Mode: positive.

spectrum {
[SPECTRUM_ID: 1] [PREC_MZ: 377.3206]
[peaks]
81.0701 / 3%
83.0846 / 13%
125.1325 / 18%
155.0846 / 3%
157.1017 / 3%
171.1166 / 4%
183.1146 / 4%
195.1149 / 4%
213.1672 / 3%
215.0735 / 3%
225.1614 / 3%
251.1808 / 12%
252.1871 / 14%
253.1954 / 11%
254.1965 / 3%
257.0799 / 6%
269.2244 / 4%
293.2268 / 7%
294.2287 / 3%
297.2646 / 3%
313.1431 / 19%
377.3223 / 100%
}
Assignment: Small ions: 171.1166 C13H15+, 125.1325 C9H17+, 81.0701 C6H9+. No confident formula. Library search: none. Retention 12.2 min.

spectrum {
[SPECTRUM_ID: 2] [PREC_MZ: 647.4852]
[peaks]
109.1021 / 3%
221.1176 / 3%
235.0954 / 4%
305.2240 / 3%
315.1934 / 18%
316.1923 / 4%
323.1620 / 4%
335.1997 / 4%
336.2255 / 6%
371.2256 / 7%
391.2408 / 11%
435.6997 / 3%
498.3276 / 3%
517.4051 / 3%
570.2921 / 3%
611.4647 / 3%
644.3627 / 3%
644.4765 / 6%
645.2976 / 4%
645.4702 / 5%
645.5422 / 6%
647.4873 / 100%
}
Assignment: Best ion formula, uncertain: C37H68NaO7+. Retention 12.2 min.

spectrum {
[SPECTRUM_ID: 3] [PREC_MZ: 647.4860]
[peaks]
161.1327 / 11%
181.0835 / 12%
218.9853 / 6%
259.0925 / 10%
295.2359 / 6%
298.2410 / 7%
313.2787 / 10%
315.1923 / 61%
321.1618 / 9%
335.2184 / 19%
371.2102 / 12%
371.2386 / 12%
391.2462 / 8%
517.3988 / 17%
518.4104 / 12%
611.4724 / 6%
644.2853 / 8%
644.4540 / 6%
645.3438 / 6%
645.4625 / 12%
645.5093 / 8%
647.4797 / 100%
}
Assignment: Small ions: 161.1327 C12H17+. No confident formula. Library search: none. Retention 12.2 min.

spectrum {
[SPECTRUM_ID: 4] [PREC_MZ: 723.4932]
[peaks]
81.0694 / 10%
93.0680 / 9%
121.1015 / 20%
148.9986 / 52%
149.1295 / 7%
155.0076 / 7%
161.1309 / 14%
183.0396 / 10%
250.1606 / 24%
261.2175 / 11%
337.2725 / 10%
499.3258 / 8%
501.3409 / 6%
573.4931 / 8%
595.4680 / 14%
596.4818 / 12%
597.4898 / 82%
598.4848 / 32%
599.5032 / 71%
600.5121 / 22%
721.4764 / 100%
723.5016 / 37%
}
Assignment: Best ion formula, uncertain: C41H72O8P+. A better scan would help confirm this. Retention 12.2 min.

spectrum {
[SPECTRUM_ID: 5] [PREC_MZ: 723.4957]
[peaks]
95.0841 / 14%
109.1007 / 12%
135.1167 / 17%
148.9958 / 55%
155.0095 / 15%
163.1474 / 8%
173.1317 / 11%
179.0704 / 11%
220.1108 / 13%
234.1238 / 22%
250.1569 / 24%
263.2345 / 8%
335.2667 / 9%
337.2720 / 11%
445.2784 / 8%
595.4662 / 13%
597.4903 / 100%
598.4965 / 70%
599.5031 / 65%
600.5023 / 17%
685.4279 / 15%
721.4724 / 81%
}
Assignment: C41H72O8P+; most likely C41H71O8P as [M+H]+. No structure assigned. Retention 12.2 min.

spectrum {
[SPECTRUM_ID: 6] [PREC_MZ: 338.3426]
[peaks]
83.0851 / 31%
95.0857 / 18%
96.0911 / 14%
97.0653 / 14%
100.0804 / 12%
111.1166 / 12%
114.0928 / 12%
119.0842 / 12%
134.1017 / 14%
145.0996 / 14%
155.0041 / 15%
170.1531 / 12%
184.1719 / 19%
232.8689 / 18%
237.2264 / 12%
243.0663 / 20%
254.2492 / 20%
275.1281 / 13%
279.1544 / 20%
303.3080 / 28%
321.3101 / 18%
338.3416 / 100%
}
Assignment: Best ion formula, uncertain: C22H44NO+. A better scan would help confirm this. Retention 12.2 min.

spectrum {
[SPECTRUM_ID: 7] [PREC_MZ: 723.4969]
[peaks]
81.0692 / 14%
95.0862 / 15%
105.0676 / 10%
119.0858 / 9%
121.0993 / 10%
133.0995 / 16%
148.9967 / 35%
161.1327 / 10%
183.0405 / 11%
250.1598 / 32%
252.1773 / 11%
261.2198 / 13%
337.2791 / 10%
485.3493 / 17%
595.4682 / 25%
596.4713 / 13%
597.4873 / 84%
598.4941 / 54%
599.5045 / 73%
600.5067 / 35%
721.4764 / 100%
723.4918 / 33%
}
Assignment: C41H72O8P+; most likely C41H71O8P as [M+H]+. No structure assigned. Retention 12.2 min.

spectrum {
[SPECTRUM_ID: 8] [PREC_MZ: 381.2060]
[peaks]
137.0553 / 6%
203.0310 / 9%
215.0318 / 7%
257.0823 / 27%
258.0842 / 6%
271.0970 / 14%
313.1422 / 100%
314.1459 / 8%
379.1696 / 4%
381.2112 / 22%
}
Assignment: Mass differences fit C5H8 to 313.1422. Formula candidates: C24H29O4+ (32% of fragment height). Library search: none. Retention 12.2 min.

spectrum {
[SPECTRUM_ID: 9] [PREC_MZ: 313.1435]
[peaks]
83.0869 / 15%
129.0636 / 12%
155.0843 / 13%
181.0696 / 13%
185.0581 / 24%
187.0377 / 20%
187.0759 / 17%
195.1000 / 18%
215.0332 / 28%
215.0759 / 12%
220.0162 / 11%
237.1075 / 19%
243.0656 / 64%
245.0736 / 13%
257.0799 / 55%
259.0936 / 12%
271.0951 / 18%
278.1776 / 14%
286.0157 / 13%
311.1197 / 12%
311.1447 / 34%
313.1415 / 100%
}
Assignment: C19H21O4+; most likely C19H20O4 as [M+H]+. No structure assigned. Retention 12.2 min.

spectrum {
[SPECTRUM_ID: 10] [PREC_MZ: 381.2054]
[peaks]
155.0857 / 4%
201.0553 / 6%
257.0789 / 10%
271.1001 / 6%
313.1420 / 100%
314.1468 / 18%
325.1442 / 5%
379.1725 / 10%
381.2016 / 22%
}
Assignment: Best ion formula, uncertain: C22H30NaO4+. A better scan would help confirm this. Retention 12.3 min.

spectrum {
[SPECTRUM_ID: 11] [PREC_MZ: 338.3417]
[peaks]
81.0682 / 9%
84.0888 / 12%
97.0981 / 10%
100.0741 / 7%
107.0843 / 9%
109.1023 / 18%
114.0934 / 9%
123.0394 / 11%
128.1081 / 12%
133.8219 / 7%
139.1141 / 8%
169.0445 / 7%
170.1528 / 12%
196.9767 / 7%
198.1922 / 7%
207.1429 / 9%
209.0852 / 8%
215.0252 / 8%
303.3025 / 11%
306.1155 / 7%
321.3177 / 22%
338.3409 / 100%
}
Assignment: Best ion formula, uncertain: C22H44NO+. Retention 12.3 min.

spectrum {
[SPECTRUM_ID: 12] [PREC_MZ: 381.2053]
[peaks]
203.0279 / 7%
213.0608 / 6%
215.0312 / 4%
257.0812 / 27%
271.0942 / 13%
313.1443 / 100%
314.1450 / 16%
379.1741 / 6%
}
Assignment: Best ion formula, uncertain: C22H30NaO4+. A better scan would help confirm this. Retention 12.3 min.

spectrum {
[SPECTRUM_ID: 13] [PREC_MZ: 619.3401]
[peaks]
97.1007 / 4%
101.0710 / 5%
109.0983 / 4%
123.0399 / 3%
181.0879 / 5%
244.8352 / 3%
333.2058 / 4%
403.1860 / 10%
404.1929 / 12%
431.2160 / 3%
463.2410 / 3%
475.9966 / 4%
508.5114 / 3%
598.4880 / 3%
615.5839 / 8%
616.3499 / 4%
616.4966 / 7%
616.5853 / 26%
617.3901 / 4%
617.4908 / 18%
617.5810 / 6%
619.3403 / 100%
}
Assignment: Small ions: 101.0710 C4H9N2O+, 97.1007 C7H13+. No confident formula. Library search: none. Retention 12.3 min.

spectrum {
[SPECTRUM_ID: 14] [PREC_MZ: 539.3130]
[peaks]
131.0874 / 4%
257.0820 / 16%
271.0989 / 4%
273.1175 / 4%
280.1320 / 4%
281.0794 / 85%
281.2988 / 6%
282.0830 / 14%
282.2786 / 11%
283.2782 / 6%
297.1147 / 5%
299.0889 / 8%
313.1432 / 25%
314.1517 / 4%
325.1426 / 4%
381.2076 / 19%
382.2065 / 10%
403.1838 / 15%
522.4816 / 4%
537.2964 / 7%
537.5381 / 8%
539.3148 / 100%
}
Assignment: Best ion formula, uncertain: C34H44NaO4+. This ion alone may not settle the call. (p = 0.80). Retention 12.3 min.
Peak assignments: 539.3148 = C34H44NaO4+ (precursor); 325.1426 = C20H21O4+; 313.1432 = C19H21O4+; 281.0794 = C17H13O4+

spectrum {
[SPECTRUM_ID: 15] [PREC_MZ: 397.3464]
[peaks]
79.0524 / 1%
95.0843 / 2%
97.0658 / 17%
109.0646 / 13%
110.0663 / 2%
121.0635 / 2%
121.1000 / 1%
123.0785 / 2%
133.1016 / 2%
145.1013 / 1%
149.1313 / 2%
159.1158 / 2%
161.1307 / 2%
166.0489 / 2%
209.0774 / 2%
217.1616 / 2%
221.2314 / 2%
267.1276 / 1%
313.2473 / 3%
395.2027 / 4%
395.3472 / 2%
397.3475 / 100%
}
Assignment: Best ion formula, uncertain: C28H45O+. Retention 12.3 min.

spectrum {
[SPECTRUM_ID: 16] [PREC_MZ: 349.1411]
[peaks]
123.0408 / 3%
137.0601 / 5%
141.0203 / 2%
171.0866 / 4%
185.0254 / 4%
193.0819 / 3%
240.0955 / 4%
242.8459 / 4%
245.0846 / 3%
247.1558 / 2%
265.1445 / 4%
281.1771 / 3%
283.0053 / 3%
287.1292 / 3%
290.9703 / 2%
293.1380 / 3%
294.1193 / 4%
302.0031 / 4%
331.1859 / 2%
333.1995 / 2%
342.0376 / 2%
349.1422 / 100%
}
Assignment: Composition C20H22NaO4+; not identified further. This ion alone may not settle the call. Retention 12.4 min.

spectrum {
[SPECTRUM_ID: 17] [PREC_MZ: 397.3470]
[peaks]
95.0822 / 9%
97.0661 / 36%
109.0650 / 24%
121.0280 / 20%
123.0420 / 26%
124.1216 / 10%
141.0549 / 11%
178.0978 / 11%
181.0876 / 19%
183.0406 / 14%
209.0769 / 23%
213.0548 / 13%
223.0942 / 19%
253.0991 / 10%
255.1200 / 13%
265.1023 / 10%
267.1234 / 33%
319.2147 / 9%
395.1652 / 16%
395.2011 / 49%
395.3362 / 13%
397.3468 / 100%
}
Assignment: Composition C28H45O+; not identified further. A better scan would help confirm this. Some main peaks are unassigned, so the spectrum may be mixed. Retention 12.4 min.

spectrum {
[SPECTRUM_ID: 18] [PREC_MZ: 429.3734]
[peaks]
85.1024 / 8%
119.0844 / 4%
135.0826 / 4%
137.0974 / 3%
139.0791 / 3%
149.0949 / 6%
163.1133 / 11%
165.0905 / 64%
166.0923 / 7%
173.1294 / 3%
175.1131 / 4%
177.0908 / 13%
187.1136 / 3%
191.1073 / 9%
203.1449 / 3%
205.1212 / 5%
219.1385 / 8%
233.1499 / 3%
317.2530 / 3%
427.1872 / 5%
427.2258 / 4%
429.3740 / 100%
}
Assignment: Composition C29H49O2+; not identified further. A better scan would help confirm this. (p = 0.97). Retention 12.4 min.
Peak assignments: 429.3740 = C29H49O2+ (precursor); 219.1385 = C14H19O2+; 205.1212 = C13H17O2+; 177.0908 = C11H13O2+; 165.0905 = C10H13O2+; 149.0949 = C10H13O+; 119.0844 = C9H11+

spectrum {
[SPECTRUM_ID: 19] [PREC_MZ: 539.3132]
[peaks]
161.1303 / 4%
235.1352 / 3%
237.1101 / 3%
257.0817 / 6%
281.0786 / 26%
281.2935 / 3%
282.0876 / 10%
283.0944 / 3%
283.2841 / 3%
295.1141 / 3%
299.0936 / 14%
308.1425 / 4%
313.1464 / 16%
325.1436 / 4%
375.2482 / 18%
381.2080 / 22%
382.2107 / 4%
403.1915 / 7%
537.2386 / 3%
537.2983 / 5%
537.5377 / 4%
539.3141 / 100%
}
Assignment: Best ion formula, uncertain: C34H44NaO4+. This ion alone may not settle the call. Retention 12.4 min.

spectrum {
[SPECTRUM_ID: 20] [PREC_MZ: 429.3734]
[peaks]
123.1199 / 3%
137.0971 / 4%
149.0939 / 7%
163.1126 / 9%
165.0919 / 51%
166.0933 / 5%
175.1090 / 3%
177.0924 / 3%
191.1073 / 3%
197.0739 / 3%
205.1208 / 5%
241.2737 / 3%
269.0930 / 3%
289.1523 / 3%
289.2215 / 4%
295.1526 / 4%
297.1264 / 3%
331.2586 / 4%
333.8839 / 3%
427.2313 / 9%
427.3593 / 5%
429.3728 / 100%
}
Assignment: Best ion formula, uncertain: C29H49O2+. Retention 12.4 min.

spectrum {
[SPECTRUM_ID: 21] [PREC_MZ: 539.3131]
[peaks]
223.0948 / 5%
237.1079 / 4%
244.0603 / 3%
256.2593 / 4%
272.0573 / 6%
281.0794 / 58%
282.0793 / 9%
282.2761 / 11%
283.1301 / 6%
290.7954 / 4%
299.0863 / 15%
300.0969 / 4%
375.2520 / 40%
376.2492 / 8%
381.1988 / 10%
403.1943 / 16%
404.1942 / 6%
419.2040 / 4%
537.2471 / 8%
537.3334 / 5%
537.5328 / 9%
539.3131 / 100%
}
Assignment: Best ion formula, uncertain: C34H44NaO4+. This ion alone may not settle the call. (p = 0.62). Retention 12.4 min.
Peak assignments: 539.3131 = C34H44NaO4+ (precursor); 404.1942 = C24H29NaO4+•; 375.2520 = C23H35O4+; 283.1301 = C16H20NaO3+; 281.0794 = C17H13O4+

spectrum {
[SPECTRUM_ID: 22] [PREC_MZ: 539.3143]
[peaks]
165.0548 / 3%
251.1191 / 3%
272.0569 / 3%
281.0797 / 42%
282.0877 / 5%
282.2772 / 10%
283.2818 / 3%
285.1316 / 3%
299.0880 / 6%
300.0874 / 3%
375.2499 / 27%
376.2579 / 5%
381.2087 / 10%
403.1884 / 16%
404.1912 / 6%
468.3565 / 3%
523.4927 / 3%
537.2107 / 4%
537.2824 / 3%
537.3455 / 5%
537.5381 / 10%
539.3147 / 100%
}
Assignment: Best ion formula, uncertain: C34H44NaO4+. (p = 0.66). Retention 12.4 min.
Candidates for C34H44O4 [M+Na]+, with the chance of each: COC1=C(C(=O)c2ccccc2)C(=O)C2(CC=C(C)C)CC(CC=C(C)C)C(C)(C)C1(CC=C(C)C)C2=O (0.12); COC1=C(C(=O)c2ccccc2)C(=O)C2(CC=C(C)C)C(=O)C1(CC=C(C)C)CC(CC=C(C)C)C2(C)C (0.07); COC1=C(CC=C(C)C)C(=O)C2(C(=O)c3ccccc3)C(=O)C1(CC=C(C)C)CC(CC=C(C)C)C2(C)C (0.07); COC1=C(CC=C(C)C)C(=O)C2(CC=C(C)C)CC(CC=C(C)C)C(C)(C)C1(C(=O)c1ccccc1)C2=O (0.06); other (0.68)
Peak assignments: 539.3147 = C34H44NaO4+ (precursor); 375.2499 = C21H36NaO4+; 282.0877 = C17H14O4+•; 281.0797 = C17H13O4+; 165.0548 = C9H9O3+

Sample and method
Organism: Citrus sinensis
Mass spectrometer: maXis 4G
Preparation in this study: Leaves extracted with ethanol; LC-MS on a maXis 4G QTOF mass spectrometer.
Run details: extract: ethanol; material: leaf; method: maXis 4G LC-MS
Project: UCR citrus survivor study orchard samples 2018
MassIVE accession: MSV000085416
